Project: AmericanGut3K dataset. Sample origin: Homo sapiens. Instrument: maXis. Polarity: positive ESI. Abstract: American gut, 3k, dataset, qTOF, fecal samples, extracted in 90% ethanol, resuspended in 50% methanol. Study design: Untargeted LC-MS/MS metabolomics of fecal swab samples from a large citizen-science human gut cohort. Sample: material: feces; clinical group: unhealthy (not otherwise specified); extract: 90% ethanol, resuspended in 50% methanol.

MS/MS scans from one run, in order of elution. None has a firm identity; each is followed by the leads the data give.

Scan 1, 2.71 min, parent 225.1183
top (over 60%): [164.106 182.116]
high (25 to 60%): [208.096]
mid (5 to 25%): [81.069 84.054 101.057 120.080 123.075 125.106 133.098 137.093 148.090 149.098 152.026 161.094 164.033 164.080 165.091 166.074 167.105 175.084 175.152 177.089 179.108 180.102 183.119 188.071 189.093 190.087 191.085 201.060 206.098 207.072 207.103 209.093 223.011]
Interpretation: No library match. Formula: undetermined. Small ions: 120.080 C8H10N+.

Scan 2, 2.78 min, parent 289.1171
top (over 60%): [229.096 [C13H13N2O2+ (loss of C2H4O2)] 289.118 [C15H17N2O4+ (precursor)]]
high (25 to 60%): [230.104]
mid (5 to 25%): [183.095 213.101 [C13H13N2O+ (loss of C2H4O3)] 214.074 231.108 243.109 271.102]
low (up to 5%): [75.054 120.074 140.076 156.007 157.013 182.093 184.073 190.127 199.075 201.101 [C12H13N2O+ (loss of C3H4O3)] 203.082 211.092 212.088 244.120 251.138 255.076 267.056 268.090 271.148 276.097 282.141]
Interpretation: Likely formula C15H16N2O4 ([M+H]+, ion C15H17N2O4+). This scan alone may not settle the call. Confidence 0.79.
Candidates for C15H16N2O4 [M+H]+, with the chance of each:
Apaziquone, Cn1c(C=CCO)c(CO)c2c1C(=O)C=C(N1CC1)C2=O 0.33
other 0.67

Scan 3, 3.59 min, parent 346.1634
top (over 60%): [286.144 [C17H20NO3+ (loss of C2H4O2)] 346.166 [C19H24NO5+ (precursor)]]
high (25 to 60%): [256.133 [C16H18NO2+ (loss of C3H6O3)] 268.133 [C17H18NO2+ (loss of C2H6O3)]]
mid (5 to 25%): [81.072 103.038 [C4H7O3+] 118.081 121.067 126.092 [C7H12NO+] 128.059 129.071 129.093 143.070 [C7H11O3+] 153.105 155.076 156.080 [C11H10N+] 180.080 [C13H10N+] 182.097 [C13H12N+] 197.118 [C11H17O3+] 203.086 [C16H11+] 210.116 214.115 238.120 [C16H16NO+] 244.136 247.106 250.124 269.137 275.202 287.140 291.195 293.207 310.105 328.153 [C19H22NO4+ (loss of H2O)] 329.151 329.229 344.111]
Interpretation: Ion formula probably C19H24NO5+. Confidence 0.83.
Candidates, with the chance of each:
CC(=O)OCC12CCC(C)=CC1OC1C3(O)N=C(C)OC3C2(C)C12CO2 as [M+H-H2O]+ 0.20
CC(=O)Oc1ccc2c3c1OC1C(O)CCC4(O)C(C2)N(C)CCC314 as [M+H]+ 0.04
other 0.76

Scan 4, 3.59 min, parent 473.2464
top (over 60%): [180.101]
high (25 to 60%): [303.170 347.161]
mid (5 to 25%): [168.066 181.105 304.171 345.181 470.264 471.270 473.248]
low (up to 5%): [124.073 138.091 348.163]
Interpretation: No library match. Formula candidates: C26H37N2O4S+ (82% of fragment height).

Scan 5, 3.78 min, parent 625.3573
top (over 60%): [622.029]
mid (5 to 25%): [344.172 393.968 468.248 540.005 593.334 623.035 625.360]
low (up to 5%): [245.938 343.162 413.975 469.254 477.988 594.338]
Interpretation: Ion formula probably C34H49N4O7+. This scan alone may not settle the call. Some main peaks are unassigned, so the spectrum may be mixed.

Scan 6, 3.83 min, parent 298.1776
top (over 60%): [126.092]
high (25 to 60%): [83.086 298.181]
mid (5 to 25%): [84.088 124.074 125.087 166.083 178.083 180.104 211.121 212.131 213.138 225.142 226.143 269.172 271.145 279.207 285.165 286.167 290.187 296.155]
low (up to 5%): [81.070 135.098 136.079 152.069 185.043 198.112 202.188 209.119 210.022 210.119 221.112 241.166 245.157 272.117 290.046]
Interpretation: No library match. Formula: undetermined. Small ions: 126.092 C7H12NO+, 83.086 C6H11+.

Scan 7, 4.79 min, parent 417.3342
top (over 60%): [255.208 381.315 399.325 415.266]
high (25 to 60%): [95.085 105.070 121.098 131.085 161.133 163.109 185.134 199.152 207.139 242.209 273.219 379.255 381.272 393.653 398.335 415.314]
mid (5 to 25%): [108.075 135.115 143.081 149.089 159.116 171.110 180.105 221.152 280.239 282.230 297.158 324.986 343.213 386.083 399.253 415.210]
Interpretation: Likely formula C27H44O3 ([M+H]+, ion C27H45O3+).

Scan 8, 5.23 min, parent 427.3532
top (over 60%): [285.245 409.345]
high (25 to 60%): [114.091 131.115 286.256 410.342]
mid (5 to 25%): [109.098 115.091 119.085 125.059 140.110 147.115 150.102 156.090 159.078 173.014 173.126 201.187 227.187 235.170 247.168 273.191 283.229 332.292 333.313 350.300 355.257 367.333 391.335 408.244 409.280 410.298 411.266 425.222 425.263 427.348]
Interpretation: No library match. Formula: undetermined. Precursor loses C2H4O2 to 367.333. Small ions: 119.085 C9H11+.

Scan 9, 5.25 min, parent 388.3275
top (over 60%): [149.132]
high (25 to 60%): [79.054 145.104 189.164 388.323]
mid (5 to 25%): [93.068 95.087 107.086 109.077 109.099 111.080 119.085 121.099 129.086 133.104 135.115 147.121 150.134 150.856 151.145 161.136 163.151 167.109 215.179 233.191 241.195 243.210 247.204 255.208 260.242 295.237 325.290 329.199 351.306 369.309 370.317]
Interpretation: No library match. Formula: undetermined. Small ions: 149.132 C11H17+, 107.086 C8H11+, 79.054 C6H7+.

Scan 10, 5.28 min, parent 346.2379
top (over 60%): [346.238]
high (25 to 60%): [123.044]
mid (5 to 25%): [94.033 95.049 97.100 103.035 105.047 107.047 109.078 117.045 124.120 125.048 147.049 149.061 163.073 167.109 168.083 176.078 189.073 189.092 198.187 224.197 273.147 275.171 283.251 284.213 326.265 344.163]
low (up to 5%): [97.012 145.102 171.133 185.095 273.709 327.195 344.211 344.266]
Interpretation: Ion formula probably C21H32NO3+.

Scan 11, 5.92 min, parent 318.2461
top (over 60%): [136.079 [C5H14NOS+] 270.241 [C16H32NO2+ (loss of CH4S)] 300.233 [C17H34NOS+ (loss of H2O)] 318.246 [C17H36NO2S+ (precursor)]]
high (25 to 60%): [118.068 [C5H12NS+]]
mid (5 to 25%): [88.076 [C4H10NO+] 90.036 [C3H8NS+] 101.043 106.083 119.071 121.105 138.075 182.027 202.100 230.035 258.238 271.247 299.262 301.237 302.221 316.281]
low (up to 5%): [81.080 91.044 97.095 102.045 144.936 155.915 167.110 169.062 265.162 270.276 273.217 274.272 [C16H36NO2+ (loss of CS)] 287.694 300.794 315.227]
Interpretation: Ion formula probably C17H36NO2S+. Confidence 0.59.
Candidates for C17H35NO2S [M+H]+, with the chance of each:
N-(1-hydroxy-4-methylsulfanylbutan-2-yl)dodecanamide, CCCCCCCCCCCC(=O)NC(CO)CCSC 0.07
N-(2-hydroxy-3-methylsulfanylpropyl)tridecanamide, CCCCCCCCCCCCC(=O)NCC(O)CSC 0.06
other 0.87
